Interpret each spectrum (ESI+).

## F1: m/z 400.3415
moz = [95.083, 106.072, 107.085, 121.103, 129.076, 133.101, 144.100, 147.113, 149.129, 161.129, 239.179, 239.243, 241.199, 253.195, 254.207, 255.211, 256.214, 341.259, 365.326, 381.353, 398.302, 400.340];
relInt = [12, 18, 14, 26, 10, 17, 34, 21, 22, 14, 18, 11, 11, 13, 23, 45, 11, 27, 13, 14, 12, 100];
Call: Best ion formula, uncertain: C23H46NO4+. Much of the strong signal is not assigned to this ion. Retention time: 351 s.

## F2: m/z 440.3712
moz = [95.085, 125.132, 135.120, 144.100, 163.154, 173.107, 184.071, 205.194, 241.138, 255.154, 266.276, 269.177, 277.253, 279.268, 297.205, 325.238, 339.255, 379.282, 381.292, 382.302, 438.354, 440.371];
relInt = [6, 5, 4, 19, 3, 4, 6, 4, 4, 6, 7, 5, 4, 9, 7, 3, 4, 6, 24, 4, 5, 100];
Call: Best ion formula, uncertain: C26H50NO4+. Retention time: 368 s.

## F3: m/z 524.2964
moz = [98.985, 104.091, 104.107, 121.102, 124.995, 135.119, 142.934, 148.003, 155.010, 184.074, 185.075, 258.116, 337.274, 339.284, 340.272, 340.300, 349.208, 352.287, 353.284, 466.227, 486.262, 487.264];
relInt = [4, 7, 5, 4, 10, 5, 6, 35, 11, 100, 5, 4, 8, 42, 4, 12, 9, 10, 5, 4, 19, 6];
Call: Ion C24H47NO9P+, likely [M+H]+ of C24H46NO9P; structure open. Class: Glycerophospholipids. Retention time: 373 s.
Peak assignments: 337.274 C21H37O3+ loss of C3H10NO6P | 184.074 C5H15NO4P+ | 155.010 C3H8O5P+ | 104.107 C5H14NO+

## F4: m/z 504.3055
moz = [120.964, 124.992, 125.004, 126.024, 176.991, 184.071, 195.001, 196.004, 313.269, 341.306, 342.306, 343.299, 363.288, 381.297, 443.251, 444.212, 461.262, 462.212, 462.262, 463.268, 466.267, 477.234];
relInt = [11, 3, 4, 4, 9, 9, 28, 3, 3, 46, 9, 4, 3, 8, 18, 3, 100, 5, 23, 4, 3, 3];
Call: Likely the lipid LPE 18:0 (C23H48NO7P, [M+Na]+). A better scan would help confirm this. Retention time: 382 s.
Peak assignments: 461.262 C21H43NaO7P+ loss of C2H5N | 443.251 C21H41NaO6P+ loss of C2H7NO | 381.297 C21H42NaO4+ loss of C2H6NO3P | 176.991 C3H7NaO5P+

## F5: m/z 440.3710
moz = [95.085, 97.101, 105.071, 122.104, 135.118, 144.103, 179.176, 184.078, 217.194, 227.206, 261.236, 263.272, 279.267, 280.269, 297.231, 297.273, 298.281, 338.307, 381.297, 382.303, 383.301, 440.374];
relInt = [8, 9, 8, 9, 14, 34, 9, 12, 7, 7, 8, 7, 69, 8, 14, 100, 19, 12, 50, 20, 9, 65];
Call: Best ion formula, uncertain: C26H50NO4+. Retention time: 382 s.

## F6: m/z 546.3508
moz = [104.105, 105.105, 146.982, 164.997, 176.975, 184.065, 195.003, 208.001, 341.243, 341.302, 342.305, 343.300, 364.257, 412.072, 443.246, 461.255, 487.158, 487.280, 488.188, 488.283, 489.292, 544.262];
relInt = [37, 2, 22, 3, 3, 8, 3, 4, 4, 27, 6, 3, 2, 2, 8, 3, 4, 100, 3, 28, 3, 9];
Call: A weak lead: LPC 18:0, C26H54NO7P, [M+Na]+. Retention time: 387 s.
Peak assignments: 487.280 C23H45NaO7P+ loss of C3H9N | 341.302 C21H41O3+ | 341.243 C16H38O5P+ | 146.982 C2H5NaO4P+

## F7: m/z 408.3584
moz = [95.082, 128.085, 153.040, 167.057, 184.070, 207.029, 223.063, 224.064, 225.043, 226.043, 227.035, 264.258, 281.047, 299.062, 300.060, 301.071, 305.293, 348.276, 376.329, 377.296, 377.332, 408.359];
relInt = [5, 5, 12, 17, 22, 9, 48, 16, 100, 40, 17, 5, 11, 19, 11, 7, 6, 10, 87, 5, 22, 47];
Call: Best ion formula, uncertain: C24H46N3O2+. A better scan would help confirm this. Much of the strong signal is not assigned to this ion. Retention time: 388 s.

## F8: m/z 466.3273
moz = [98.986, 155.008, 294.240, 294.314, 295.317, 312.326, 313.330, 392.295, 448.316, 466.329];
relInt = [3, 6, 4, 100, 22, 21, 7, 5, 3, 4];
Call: Ion formula C23H49NO6P+; adduct and structure open. A better scan would help confirm this. Retention time: 390 s.
Peak assignments: 466.329 C23H49NO6P+ precursor | 312.326 C20H42NO+ loss of C3H7O5P | 294.314 C20H40N+ loss of C3H9O6P

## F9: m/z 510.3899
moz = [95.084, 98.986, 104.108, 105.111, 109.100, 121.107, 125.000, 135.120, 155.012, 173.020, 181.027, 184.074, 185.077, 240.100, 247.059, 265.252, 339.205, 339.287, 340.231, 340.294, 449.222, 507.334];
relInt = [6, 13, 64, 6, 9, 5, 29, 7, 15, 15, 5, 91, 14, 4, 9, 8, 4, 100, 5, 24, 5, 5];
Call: Ion formula C26H57NO6P+; adduct and structure open. Class: Glycerophospholipids. Retention time: 395 s.
Peak assignments: 265.252 C18H33O+ | 184.074 C5H15NO4P+ | 173.020 C3H10O6P+ | 125.000 C2H6O4P+ | 104.108 C5H14NO+

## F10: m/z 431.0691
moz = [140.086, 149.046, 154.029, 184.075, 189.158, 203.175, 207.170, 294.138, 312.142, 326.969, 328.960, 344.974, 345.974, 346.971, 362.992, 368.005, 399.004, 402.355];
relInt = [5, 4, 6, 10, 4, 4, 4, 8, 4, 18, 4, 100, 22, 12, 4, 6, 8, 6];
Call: Reads as inorganic or metal-containing ion. Retention time: 405 s.

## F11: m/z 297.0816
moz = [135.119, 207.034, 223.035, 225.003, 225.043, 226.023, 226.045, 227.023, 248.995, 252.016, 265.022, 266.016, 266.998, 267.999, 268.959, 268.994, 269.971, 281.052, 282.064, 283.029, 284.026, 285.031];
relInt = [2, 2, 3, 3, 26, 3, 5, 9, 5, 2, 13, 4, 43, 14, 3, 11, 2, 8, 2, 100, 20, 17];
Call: Reads as siloxane background ion. A better scan would help confirm this. Retention time: 424 s.

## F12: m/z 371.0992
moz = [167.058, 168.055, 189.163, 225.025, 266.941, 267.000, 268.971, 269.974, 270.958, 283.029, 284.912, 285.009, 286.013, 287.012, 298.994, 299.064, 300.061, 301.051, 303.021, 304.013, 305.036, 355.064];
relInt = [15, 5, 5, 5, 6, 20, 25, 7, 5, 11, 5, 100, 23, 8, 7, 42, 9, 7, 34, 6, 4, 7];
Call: Reads as siloxane background ion. A better scan would help confirm this. Retention time: 425 s.

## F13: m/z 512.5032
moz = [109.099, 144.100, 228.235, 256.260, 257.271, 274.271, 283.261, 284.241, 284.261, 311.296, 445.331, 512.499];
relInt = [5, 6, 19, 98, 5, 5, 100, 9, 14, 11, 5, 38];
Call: Ion formula C32H66NO3+; adduct and structure open. A better scan would help confirm this. Retention time: 453 s.

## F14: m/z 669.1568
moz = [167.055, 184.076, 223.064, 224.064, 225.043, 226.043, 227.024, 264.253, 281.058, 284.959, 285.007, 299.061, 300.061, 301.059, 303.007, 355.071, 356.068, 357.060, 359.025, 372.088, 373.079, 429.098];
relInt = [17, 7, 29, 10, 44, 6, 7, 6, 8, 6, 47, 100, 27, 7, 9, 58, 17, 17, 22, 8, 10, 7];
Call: Reads as siloxane background ion. Retention time: 471 s.

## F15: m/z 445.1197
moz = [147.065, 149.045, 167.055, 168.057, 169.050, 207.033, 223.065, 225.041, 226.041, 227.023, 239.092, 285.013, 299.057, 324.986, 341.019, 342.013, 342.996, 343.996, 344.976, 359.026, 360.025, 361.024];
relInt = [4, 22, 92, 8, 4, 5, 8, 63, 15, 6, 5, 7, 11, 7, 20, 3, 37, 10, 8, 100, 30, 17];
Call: Reads as siloxane background ion. Retention time: 486 s.

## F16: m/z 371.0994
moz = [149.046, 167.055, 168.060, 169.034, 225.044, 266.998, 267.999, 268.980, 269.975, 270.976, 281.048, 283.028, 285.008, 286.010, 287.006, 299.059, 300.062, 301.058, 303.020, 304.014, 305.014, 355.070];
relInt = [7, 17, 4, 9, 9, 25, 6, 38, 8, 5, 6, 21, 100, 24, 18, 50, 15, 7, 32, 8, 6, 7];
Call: Reads as siloxane background ion. Retention time: 488 s.

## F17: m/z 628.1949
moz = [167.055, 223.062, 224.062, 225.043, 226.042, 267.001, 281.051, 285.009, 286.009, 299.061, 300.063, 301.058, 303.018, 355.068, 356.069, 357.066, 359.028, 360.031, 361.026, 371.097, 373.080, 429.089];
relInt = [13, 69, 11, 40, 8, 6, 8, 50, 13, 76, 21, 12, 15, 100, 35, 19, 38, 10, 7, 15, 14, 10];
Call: Reads as siloxane background ion. Retention time: 489 s.

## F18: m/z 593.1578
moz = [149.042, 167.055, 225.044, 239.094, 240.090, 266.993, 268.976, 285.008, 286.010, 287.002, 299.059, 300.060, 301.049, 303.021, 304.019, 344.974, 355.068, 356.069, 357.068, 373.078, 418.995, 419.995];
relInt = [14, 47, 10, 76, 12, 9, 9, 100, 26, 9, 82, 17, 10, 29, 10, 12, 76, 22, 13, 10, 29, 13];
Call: Reads as siloxane background ion. Retention time: 489 s.

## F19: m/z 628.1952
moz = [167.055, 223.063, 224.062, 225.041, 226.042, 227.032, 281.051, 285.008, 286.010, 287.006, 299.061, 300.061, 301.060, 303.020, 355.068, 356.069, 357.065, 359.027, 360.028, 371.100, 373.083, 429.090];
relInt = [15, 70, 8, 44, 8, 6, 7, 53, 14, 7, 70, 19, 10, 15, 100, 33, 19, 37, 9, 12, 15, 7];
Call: Reads as siloxane background ion. Retention time: 490 s.

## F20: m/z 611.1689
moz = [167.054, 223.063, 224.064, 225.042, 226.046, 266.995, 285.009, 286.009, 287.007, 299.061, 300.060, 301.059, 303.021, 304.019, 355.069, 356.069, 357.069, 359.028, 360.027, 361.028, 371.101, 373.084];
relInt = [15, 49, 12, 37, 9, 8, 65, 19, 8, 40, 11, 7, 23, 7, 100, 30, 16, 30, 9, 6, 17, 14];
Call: Reads as siloxane background ion. Retention time: 491 s.

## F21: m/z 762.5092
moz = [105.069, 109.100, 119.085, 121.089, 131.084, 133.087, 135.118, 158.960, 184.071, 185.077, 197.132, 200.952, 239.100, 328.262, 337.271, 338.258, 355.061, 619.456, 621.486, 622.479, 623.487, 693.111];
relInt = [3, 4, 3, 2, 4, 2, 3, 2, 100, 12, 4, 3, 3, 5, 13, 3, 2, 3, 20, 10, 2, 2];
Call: Ion formula C43H73NO8P+; adduct and structure open. A better scan would help confirm this. Retention time: 503 s.

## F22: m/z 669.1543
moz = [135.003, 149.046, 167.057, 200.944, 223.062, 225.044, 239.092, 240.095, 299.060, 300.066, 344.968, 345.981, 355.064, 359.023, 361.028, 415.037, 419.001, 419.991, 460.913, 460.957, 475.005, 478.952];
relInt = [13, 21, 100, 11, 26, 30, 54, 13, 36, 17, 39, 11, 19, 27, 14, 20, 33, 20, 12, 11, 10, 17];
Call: Reads as siloxane background ion. Retention time: 507 s.

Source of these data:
Source given for the study: animalia
Instrument: maXis
Preparation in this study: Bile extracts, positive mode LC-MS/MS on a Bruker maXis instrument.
Material: bile
Method: positive mode LC-MS/MS, maXis
Data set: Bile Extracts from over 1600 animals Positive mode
